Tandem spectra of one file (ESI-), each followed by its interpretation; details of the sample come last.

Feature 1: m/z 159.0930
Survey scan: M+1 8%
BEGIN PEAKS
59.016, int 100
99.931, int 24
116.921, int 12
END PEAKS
Ion formula probably C8H16OP-. Possibly formed in the source. Much of the strong signal is not assigned to this ion. RT = 4.1 min

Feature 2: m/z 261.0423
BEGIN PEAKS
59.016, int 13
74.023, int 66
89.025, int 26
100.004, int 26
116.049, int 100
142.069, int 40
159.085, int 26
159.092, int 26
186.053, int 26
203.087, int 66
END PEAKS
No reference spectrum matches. No confident formula. The spectrum may be mixed. RT = 4.1 min

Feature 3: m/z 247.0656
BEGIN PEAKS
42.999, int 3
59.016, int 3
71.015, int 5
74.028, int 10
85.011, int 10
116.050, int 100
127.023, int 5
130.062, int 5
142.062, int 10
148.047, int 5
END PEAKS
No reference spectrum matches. No confident formula. Losses from the precursor: C6H10O5 to 85.011. Fragments with one fitting formula: 71.015 C3H3O2-. RT = 4.1 min

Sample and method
Source: Homo sapiens
Mass spectrometer: ABI Sciex 6600 TripleTOF
Study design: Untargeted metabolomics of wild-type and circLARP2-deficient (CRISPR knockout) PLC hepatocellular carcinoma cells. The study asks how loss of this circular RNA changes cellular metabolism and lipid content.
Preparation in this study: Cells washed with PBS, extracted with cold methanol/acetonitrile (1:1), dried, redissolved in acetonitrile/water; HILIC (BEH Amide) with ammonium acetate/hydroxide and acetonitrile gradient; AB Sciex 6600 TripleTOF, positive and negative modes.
Material: Cultured cells
Genotype: circLARP2 knockout
Strain: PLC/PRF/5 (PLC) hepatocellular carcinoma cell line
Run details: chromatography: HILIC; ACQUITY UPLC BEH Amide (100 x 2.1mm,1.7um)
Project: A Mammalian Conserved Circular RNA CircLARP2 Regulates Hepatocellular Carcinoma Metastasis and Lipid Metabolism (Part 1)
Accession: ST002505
